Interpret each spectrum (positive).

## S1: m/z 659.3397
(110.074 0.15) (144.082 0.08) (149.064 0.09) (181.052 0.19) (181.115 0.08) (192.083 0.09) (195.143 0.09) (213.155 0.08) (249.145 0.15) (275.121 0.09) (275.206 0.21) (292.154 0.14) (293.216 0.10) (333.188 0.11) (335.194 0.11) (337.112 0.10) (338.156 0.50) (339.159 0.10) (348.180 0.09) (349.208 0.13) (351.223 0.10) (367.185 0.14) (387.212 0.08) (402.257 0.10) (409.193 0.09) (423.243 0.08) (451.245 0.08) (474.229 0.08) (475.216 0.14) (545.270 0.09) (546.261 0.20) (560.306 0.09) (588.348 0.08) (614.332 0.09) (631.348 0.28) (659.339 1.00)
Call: Precursor loses CO to 631.348. Formula: undetermined. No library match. Observed at 4.5 min.

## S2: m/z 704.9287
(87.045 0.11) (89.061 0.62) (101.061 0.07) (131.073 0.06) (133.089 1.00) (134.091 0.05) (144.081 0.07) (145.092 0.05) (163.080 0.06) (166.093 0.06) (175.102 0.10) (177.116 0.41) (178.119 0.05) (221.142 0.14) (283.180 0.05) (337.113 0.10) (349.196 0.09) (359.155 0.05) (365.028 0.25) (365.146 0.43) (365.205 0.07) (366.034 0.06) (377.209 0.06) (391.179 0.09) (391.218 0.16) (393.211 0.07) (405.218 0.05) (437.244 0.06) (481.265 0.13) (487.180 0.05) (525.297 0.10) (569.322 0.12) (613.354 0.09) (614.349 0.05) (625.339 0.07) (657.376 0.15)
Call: Fragments with one fitting formula: 89.061 C4H9O2+, 87.045 C4H7O2+. Possible markers: 89.061 (polyethylene glycol unit). Formula: undetermined. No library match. Observed at 4.1 min.

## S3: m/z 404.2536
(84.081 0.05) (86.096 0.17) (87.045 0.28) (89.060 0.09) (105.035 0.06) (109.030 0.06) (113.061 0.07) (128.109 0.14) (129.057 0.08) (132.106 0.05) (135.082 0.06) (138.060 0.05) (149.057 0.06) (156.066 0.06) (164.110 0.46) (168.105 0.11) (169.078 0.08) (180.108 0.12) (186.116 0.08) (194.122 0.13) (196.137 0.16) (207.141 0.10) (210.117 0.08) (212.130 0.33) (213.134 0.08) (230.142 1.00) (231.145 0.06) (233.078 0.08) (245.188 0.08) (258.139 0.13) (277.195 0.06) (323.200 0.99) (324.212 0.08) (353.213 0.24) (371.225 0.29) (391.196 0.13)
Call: Fragments with one fitting formula: 89.060 C4H9O2+, 87.045 C4H7O2+, 86.096 C5H12N+, 84.081 C5H10N+. Possible markers: 86.096 (leucine or isoleucine immonium). Formula: undetermined. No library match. Observed at 2.7 min.

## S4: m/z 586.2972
(70.065 0.04) (116.073 0.07) (151.088 0.13) [C8H11N2O+] (157.137 0.03) (197.095 0.10) (213.127 1.00) [C15H17O+] (214.129 0.12) (215.087 0.16) (233.099 0.09) (243.085 0.34) (244.088 0.06) (261.094 0.21) (262.099 0.04) (269.144 0.04) (282.186 0.03) (283.157 0.06) (323.159 0.04) (325.167 0.05) (328.173 0.05) (337.108 0.05) (337.180 0.06) (346.185 0.33) (347.191 0.08) (356.170 0.06) [C17H26NO7+] (374.181 0.16) (375.185 0.03) (385.209 0.05) (403.210 0.08)
Call: Ion formula probably C26H44N5O8S+. A better scan would help confirm this. Observed at 2.8 min.

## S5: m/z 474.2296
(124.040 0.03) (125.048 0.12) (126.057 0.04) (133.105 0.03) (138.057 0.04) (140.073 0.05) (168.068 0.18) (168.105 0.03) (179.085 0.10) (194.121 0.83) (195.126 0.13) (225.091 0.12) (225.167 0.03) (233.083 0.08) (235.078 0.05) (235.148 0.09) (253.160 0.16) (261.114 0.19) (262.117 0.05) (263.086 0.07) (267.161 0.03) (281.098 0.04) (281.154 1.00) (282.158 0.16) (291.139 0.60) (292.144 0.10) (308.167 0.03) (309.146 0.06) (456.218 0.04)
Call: Candidate ion formulas, none certain: C24H37NNaO5S+ (100% of fragment height). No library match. Observed at 4.8 min.

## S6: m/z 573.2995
(98.984 0.03) (155.009 0.15) [C3H8O5P+] (173.021 0.03) (239.237 0.03) (261.109 0.10) [C8H22O7P+] (313.273 1.00) [C19H37O3+] (314.276 0.17) (335.075 0.03) (337.103 0.17)
Call: Likely the lipid LPI 16:0 (C25H49O12P, [M+H]+). Observed at 6.4 min.

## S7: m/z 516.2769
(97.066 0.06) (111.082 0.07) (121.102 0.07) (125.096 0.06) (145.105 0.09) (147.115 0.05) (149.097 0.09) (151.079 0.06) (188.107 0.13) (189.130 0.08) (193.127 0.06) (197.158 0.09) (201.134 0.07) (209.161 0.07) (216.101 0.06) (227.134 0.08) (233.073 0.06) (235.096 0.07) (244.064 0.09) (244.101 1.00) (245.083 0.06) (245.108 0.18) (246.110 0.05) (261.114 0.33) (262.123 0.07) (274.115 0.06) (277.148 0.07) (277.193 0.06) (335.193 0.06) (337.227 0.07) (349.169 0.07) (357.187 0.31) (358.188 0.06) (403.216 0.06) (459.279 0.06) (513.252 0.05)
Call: Fragments with one fitting formula: 121.102 C9H13+, 111.082 C7H11O+. Formula: undetermined. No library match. Observed at 5.1 min.

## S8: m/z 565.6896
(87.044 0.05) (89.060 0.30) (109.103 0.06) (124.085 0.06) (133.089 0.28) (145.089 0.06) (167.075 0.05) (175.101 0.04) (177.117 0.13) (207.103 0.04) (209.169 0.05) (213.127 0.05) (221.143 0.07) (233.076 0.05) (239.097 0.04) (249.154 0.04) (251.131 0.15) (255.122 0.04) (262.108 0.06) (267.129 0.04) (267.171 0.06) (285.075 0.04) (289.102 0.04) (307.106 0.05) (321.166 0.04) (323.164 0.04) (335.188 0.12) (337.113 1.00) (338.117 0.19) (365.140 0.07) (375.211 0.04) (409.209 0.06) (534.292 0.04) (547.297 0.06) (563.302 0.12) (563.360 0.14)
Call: Fragments with one fitting formula: 109.103 C8H13+, 89.060 C4H9O2+. Possible markers: 89.060 (polyethylene glycol unit). Formula: undetermined. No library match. Observed at 4.3 min.

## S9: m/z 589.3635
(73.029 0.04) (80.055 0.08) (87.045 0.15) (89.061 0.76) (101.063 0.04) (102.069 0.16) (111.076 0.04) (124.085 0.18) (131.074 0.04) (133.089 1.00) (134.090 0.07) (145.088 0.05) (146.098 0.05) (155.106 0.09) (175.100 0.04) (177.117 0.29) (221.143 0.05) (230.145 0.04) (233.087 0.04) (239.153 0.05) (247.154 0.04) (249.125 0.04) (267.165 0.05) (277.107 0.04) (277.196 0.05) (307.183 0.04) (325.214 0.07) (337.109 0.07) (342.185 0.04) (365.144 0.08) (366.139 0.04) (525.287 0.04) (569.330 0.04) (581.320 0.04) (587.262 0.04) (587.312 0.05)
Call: Fragments with one fitting formula: 89.061 C4H9O2+, 87.045 C4H7O2+. Possible markers: 89.061 (polyethylene glycol unit). Formula: undetermined. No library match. Observed at 4.3 min.

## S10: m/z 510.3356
(70.065 0.04) (116.073 0.09) (163.077 0.03) (169.136 0.38) (170.141 0.03) (171.156 0.06) (181.052 0.52) (182.056 0.04) (197.131 0.60) [C15H17+] (198.135 0.11) (213.129 0.04) (233.076 0.03) (265.109 0.24) (265.146 0.19) (266.115 0.04) (266.153 0.03) (267.161 1.00) (268.165 0.16) (269.142 0.03) (278.202 0.03) (281.142 0.09) [C15H21O5+] (283.158 0.06) (296.202 0.35) (297.205 0.04) (325.094 0.03) (367.277 0.06) (395.272 0.08) (396.275 0.04) (479.250 0.13)
Call: C25H44N5O6+; most likely C25H43N5O6 as [M+H]+. No structure assigned. A better scan would help confirm this. Observed at 3.2 min.
Candidates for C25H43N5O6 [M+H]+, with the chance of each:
CC(C)C(NC(=O)C1CCCN1)C(=O)NC(C(=O)NC(C(=O)N1CCCC1C(=O)O)C(C)C)C(C)C (in silico): 11%
CC(C)C(N)C(=O)NC(C(=O)N1CCCC1C(=O)NC(C(=O)N1CCCC1C(=O)O)C(C)C)C(C)C: 6%
CC(C)C(N)C(=O)NC(C(=O)NC(C(=O)N1CCCC1C(=O)N1CCCC1C(=O)O)C(C)C)C(C)C: 5%
not listed: 78%

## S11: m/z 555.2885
(71.084 0.06) [C5H11+] (81.070 0.05) [C6H9+] (98.982 0.19) (109.098 0.11) (123.080 0.07) [C8H11O+] (125.097 0.10) [C8H13O+] (131.085 0.05) [C10H11+] (133.101 0.08) [C10H13+] (135.118 0.08) [C10H15+] (146.081 0.06) (147.115 0.06) [C11H15+] (155.010 1.00) [C3H8O5P+] (163.115 0.06) (171.103 0.12) [C9H15O3+] (179.108 0.05) [C11H15O2+] (189.113 0.08) [C9H17O4+] (193.120 0.05) [C12H17O2+] (227.125 0.16) (239.234 0.10) (245.137 0.08) [C12H21O5+] (261.102 0.09) (277.212 0.06) (291.194 0.17) [C18H27O3+] (309.190 0.06) [C14H29O7+] (313.273 0.27) [C19H37O3+] (314.278 0.11) (317.069 0.06) (329.200 0.05) [C17H29O6+] (365.161 0.06) [C12H30O10P+] (369.186 0.06) (385.273 0.10) [C18H42O6P+] (539.305 0.05) (552.342 0.11) (553.196 0.08) (553.329 0.19) (555.292 0.10) [C25H48O11P+ (precursor)]
Call: A weak lead: LPI 16:0, C25H49O12P, [M+H-H2O]+. A better scan would help confirm this. Observed at 6.4 min.

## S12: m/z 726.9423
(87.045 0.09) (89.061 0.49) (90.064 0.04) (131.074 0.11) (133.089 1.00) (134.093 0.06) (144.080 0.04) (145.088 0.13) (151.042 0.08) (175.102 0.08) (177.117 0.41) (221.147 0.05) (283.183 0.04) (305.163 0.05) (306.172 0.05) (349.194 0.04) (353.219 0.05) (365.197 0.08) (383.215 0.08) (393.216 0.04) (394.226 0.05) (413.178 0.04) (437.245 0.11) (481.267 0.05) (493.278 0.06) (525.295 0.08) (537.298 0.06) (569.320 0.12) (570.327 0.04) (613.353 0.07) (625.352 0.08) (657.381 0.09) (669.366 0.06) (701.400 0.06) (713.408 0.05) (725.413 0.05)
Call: Fragments with one fitting formula: 89.061 C4H9O2+, 87.045 C4H7O2+. Possible markers: 89.061 (polyethylene glycol unit). Formula: undetermined. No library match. Observed at 4.1 min.

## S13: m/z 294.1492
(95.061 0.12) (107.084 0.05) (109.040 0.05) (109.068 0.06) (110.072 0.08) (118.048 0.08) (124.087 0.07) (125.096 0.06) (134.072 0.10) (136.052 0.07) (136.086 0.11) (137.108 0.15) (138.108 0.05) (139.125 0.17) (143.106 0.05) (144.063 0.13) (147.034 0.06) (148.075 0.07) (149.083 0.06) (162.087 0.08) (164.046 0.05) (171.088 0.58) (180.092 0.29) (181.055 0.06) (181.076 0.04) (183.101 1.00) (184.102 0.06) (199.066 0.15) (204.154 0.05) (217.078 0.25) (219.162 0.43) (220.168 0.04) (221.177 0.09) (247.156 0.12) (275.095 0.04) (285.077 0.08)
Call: Fragments with one fitting formula: 139.125 C8H15N2+, 137.108 C8H13N2+. Formula: undetermined. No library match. Observed at 1.0 min.

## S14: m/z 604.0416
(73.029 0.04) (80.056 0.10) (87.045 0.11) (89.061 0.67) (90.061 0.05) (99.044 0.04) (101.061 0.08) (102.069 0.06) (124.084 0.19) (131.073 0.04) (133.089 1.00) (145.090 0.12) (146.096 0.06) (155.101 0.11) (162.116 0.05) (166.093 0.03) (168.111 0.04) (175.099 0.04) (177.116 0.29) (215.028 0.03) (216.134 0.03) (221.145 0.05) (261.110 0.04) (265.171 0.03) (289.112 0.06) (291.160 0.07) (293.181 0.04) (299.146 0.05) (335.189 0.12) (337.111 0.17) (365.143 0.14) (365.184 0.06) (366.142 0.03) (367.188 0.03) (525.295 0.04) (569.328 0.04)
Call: Fragments with one fitting formula: 89.061 C4H9O2+, 87.045 C4H7O2+. Possible markers: 89.061 (polyethylene glycol unit). Formula: undetermined. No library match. Observed at 4.3 min.

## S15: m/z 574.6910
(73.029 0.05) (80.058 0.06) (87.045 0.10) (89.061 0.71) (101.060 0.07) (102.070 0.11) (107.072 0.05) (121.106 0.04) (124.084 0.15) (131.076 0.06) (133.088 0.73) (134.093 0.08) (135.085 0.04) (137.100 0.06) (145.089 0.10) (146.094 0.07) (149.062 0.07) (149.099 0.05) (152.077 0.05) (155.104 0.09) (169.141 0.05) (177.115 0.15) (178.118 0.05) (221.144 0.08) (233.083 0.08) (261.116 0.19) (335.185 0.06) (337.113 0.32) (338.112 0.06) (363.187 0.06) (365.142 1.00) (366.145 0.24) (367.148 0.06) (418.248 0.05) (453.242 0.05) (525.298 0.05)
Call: Fragments with one fitting formula: 89.061 C4H9O2+, 87.045 C4H7O2+. Possible markers: 89.061 (polyethylene glycol unit). Formula: undetermined. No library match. Observed at 4.3 min.

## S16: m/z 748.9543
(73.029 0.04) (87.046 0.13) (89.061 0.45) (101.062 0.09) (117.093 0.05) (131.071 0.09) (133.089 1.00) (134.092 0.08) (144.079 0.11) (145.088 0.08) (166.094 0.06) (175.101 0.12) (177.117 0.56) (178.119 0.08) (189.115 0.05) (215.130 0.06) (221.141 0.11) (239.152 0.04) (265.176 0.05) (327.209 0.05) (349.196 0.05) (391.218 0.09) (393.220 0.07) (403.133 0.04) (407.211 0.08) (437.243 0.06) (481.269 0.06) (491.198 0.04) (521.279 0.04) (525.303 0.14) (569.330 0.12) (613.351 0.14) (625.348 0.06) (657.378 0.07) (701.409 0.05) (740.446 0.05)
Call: Fragments with one fitting formula: 89.061 C4H9O2+, 87.046 C4H7O2+. Possible markers: 89.061 (polyethylene glycol unit). Formula: undetermined. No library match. Observed at 4.1 min.

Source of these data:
Organism or sample type: Homo sapiens
Mass spectrometer: maXis
Preparation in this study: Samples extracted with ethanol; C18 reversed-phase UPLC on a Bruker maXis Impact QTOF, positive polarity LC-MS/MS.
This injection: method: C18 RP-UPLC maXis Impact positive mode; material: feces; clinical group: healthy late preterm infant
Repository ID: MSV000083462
